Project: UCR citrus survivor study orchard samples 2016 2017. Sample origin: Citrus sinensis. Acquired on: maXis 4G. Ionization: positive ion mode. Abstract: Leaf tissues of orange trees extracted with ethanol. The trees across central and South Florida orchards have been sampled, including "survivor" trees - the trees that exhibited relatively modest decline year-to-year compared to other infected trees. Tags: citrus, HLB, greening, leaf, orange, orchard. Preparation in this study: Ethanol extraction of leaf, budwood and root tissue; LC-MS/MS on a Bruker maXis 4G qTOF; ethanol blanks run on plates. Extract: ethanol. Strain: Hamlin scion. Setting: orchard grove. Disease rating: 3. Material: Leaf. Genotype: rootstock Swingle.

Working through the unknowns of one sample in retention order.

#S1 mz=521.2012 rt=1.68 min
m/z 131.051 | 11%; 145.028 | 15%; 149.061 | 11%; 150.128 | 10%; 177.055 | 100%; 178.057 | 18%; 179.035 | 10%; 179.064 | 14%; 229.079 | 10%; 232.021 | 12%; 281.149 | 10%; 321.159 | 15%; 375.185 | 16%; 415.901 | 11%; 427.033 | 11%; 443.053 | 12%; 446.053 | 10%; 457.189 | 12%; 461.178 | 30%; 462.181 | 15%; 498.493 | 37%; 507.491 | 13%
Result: Tentative composition C26H33O11+.

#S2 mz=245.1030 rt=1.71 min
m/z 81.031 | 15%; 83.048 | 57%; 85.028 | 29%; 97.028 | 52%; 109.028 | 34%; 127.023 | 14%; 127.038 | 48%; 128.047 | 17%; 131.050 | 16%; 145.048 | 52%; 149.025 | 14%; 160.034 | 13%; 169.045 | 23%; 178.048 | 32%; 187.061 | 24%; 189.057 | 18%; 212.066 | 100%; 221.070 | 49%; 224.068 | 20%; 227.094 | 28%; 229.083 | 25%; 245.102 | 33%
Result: Tentative composition C11H17O6+. Estimated probability 0.58.
Peak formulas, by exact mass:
- 83.048 = C5H7O+
- 85.028 = C4H5O2+
- 97.028 = C5H5O2+
- 109.028 = C6H5O2+
- 127.023 = C2H7O6+
- 127.038 = C6H7O3+
- 131.050 = C9H7O+
- 187.061 = C8H11O5+ loss of C3H6O
- 245.102 = C11H17O6+ precursor

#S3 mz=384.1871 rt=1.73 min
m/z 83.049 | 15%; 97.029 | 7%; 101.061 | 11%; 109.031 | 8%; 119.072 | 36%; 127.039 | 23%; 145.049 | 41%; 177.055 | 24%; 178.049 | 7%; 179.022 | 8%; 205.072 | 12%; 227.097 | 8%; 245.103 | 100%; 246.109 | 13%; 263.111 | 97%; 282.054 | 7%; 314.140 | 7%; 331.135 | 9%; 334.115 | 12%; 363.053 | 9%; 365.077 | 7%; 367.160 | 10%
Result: Ion formula C15H30NO10+; adduct and structure open. Likely class: Saccharolipids. Estimated probability 0.98.
Peak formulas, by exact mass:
- 83.049 = C5H7O+
- 97.029 = C5H5O2+
- 127.039 = C6H7O3+
- 145.049 = C6H9O4+
- 177.055 = C10H9O3+
- 178.049 = C9H8NO3+
- 205.072 = C8H13O6+
- 263.111 = C11H19O7+
- 331.135 = C15H23O8+ loss of 2 H2O + NH3
- 367.160 = C15H27O10+ loss of NH3

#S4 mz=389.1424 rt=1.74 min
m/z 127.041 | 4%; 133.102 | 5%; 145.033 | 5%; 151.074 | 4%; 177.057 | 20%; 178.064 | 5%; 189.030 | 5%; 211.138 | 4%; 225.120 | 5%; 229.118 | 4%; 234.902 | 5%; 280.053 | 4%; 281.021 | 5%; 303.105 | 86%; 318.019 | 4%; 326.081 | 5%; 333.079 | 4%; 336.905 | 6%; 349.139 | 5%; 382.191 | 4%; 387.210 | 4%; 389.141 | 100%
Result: Likely formula C15H26O10 ([M+Na]+, ion C15H26NaO10+). A better scan would help confirm this. Estimated probability 0.76.
Peak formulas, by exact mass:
- 133.102 = C10H13+
- 151.074 = C7H12NaO2+
- 333.079 = C11H18NaO10+ loss of C4H8
- 389.141 = C15H26NaO10+ precursor

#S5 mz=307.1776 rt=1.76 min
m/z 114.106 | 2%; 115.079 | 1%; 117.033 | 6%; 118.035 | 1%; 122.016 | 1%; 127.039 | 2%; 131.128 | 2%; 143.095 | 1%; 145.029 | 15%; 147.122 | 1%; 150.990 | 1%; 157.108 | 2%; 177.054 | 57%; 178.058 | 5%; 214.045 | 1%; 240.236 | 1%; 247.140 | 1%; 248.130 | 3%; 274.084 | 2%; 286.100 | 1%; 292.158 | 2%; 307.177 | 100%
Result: Likely Feruloyl agmatine, COc1cc(C=CC(=O)NCCCCNC(=N)N)ccc1O (C15H22N4O3, [M+H]+). Estimated probability 0.83.
Peak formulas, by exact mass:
- 117.033 = C8H5O+
- 145.029 = C9H5O2+
- 177.054 = C10H9O3+ feruloyl acylium
- 248.130 = C14H18NO3+ (*CCCCNC(=O)C=Cc1ccc(O)c(OC)c1)
- 307.177 = C15H23N4O3+ precursor
Structure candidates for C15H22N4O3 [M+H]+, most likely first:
- 0.83 Feruloyl agmatine, COc1cc(C=CC(=O)NCCCCNC(=N)N)ccc1O
- 0.17 something else

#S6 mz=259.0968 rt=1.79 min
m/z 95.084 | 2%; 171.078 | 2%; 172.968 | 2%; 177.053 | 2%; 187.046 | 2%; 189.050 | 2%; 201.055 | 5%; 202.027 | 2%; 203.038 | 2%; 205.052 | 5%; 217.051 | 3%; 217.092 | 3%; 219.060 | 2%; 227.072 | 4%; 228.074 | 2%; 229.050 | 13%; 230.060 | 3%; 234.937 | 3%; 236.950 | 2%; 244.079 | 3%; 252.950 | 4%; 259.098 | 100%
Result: Ion formula C15H15O4+; adduct and structure open.

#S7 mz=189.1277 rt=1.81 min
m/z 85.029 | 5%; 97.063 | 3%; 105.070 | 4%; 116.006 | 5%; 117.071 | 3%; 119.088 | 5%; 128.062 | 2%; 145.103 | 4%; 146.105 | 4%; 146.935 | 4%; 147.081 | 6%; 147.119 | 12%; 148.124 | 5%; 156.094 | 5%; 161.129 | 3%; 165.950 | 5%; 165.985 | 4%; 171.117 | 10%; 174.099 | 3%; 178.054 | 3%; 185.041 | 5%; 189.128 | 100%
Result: Tentative composition C13H17O+.

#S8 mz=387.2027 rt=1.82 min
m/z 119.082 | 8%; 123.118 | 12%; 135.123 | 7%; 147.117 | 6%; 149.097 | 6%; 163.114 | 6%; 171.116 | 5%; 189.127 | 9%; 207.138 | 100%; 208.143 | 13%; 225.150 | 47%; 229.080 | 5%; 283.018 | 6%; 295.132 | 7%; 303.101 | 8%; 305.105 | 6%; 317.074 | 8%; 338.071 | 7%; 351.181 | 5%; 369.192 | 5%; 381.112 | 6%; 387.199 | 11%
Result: Likely formula C19H30O8 ([M+H]+, ion C19H31O8+). A better scan would help confirm this. Estimated probability 0.77.
Peak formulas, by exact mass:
- 147.117 = C11H15+
- 149.097 = C10H13O+
- 171.116 = C13H15+
- 189.127 = C13H17O+
- 207.138 = C13H19O2+
- 225.150 = C13H21O3+
- 351.181 = C19H27O6+ loss of 2 H2O
- 369.192 = C19H29O7+ loss of H2O
- 387.199 = C19H31O8+ precursor

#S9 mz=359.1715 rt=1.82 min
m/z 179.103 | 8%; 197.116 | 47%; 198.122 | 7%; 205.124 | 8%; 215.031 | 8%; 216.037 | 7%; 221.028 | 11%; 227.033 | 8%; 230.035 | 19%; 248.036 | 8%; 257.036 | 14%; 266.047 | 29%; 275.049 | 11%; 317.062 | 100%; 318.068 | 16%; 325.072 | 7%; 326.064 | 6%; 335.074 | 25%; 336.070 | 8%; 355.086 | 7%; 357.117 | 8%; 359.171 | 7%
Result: Tentative composition C17H27O8+. A better scan would help confirm this. Much of the strong signal is not assigned to this ion.

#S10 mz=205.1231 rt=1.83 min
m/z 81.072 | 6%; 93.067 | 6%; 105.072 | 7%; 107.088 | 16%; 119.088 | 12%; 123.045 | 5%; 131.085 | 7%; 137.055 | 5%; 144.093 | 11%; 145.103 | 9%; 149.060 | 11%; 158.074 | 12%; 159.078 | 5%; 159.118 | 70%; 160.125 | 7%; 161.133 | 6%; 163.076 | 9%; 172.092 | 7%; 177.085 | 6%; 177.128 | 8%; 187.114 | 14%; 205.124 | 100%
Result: Ion formula C13H17O2+; adduct and structure open. A better scan would help confirm this.

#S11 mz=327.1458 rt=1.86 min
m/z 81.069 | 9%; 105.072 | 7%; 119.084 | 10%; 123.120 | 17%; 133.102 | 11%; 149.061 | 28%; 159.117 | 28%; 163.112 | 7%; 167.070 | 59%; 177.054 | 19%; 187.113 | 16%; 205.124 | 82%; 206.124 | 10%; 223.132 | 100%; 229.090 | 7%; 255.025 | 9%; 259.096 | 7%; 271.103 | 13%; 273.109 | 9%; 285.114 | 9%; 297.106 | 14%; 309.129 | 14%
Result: Low-mass fragments fit 159.117 C12H15+. Ranked ion formulas (unconfirmed): C15H24N2O4P+ (score 0.10, explains 72%). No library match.

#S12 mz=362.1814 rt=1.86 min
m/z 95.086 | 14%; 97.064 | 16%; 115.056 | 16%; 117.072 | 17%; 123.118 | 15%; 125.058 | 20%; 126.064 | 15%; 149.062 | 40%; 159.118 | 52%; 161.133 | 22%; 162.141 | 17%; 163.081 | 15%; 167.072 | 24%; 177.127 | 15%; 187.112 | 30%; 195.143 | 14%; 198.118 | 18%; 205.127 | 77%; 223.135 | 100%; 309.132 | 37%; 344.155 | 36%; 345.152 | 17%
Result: Ion formula C16H28NO8+; adduct and structure open. A better scan would help confirm this.

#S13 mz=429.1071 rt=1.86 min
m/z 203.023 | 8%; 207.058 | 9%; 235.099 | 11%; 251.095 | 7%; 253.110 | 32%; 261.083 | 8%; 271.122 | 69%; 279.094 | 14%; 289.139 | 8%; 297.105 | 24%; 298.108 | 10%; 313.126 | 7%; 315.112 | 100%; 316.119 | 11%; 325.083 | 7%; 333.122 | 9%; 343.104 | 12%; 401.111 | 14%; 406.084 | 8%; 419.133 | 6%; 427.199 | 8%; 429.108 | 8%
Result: Neutral losses: CO to 401.111, C3H2O3 to 343.104. No confident formula. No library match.

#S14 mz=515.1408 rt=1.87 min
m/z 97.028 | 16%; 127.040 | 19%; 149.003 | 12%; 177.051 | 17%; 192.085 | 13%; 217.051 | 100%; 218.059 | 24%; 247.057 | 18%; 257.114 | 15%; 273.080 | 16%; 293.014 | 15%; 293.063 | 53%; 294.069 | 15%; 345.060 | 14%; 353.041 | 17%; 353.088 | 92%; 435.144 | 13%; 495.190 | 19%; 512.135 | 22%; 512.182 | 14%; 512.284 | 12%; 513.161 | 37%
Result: Ion formula C22H27O14+; adduct and structure open. A better scan would help confirm this. Estimated probability 0.91.
Peak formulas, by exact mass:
- 97.028 = C5H5O2+
- 127.040 = C6H7O3+
- 217.051 = C12H9O4+
- 273.080 = C8H17O10+
- 293.014 = C9H9O11+
- 293.063 = C14H13O7+
- 353.088 = C16H17O9+

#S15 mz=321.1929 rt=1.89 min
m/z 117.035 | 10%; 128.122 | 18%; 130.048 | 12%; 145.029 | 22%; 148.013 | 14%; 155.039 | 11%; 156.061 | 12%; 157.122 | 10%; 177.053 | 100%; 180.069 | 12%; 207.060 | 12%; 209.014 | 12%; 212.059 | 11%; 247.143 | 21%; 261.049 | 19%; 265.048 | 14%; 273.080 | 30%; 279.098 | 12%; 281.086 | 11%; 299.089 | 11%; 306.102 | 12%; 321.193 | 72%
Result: Ion formula C16H25N4O3+; adduct and structure open. A better scan would help confirm this.

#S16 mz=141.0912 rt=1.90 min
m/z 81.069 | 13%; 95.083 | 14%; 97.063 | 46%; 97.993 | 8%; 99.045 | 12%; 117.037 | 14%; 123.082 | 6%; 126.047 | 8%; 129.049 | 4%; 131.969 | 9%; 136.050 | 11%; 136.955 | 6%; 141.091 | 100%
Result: Ion formula C8H13O2+; adduct and structure open.

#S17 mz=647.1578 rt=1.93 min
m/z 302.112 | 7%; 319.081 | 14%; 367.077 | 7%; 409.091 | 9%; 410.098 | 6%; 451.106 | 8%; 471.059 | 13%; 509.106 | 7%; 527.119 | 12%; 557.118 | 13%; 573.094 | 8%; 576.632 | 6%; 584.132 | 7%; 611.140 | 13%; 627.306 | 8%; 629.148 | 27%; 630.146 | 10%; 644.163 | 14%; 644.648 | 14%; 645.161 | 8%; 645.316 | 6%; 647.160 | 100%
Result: Tentative composition C28H32NaO16+. Estimated probability 0.86.
Peak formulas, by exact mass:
- 367.077 = C18H16NaO7+
- 557.118 = C23H25O16+ loss of C5H7Na
- 629.148 = C28H30NaO15+ loss of H2O
- 647.160 = C28H32NaO16+ precursor
Structure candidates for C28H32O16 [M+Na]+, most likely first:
- 0.04 COc1ccc(-c2cc(=O)c3c(O)c(C4OC(CO)C(O)C(O)C4O)c(O)c(C4OC(CO)C(O)C(O)C4O)c3o2)cc1O
- 0.03 COc1cc(-c2cc(=O)c3c(O)c(C4OC(CO)C(O)C(O)C4O)c(O)c(C4OC(CO)C(O)C(O)C4O)c3o2)ccc1O
- 0.03 3,8-Di-C-glucopyranosyldiosmetin, COc1ccc(-c2oc3c(C4OC(CO)C(O)C(O)C4O)c(O)cc(O)c3c(=O)c2C2OC(CO)C(O)C(O)C2O)cc1O
- 0.90 something else

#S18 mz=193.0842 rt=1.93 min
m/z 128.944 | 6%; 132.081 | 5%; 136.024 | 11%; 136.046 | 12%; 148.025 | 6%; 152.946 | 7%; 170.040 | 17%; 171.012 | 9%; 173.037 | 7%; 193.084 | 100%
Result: Tentative composition C9H14NaO3+. A better scan would help confirm this.

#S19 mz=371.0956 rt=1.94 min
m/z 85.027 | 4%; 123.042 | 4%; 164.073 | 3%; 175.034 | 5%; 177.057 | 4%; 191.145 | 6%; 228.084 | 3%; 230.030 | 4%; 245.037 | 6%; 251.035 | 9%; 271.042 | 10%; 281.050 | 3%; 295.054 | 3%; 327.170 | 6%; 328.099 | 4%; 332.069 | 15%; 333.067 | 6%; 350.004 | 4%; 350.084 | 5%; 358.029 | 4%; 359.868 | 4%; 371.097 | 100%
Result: Tentative composition C14H20NaO10+. Another ion of the same compound would help confirm this.

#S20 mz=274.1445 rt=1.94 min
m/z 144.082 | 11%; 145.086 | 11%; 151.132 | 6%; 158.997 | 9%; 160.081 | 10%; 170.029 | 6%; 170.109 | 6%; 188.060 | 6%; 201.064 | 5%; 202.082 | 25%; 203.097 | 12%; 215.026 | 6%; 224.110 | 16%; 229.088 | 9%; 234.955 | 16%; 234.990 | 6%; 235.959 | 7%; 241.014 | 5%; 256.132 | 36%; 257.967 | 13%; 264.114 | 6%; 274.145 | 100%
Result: Tentative composition C16H20NO3+.

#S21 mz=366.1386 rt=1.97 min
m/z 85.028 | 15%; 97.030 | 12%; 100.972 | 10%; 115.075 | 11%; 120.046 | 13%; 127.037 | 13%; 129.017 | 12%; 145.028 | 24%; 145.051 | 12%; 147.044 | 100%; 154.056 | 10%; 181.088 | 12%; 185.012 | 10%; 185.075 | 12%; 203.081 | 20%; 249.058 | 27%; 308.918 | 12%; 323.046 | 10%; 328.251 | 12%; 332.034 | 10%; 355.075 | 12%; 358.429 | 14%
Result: Likely formula C14H20O10 ([M+NH4]+, ion C14H24NO10+). A better scan would help confirm this. Estimated probability 0.70.
Peak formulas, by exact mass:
- 85.028 = C4H5O2+
- 115.075 = C6H11O2+
- 127.037 = C6H7O3+
- 129.017 = C5H5O4+
- 145.028 = C9H5O2+
- 147.044 = C9H7O2+
- 249.058 = C9H13O8+

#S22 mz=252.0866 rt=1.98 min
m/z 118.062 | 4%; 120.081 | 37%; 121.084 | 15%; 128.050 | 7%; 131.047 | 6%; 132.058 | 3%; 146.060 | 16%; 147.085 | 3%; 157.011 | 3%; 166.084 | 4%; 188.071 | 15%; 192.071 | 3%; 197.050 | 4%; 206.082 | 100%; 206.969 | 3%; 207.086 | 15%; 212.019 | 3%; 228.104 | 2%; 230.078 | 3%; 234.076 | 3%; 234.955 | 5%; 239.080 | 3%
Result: Likely n-carboxyacetyl-d-phenylalanine, O=C(O)CC(=O)NC(Cc1ccccc1)C(=O)O (C12H13NO5, [M+H]+). Estimated probability 0.71.
Peak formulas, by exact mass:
- 120.081 = C8H10N+ phenylalanine immonium
- 128.050 = C9H6N+
- 146.060 = C9H8NO+
- 188.071 = C11H10NO2+ loss of CH2O2 + H2O
- 206.082 = C11H12NO3+ loss of CH2O2
Structure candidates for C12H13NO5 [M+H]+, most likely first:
- 0.71 n-carboxyacetyl-d-phenylalanine, O=C(O)CC(=O)NC(Cc1ccccc1)C(=O)O
- 0.29 something else
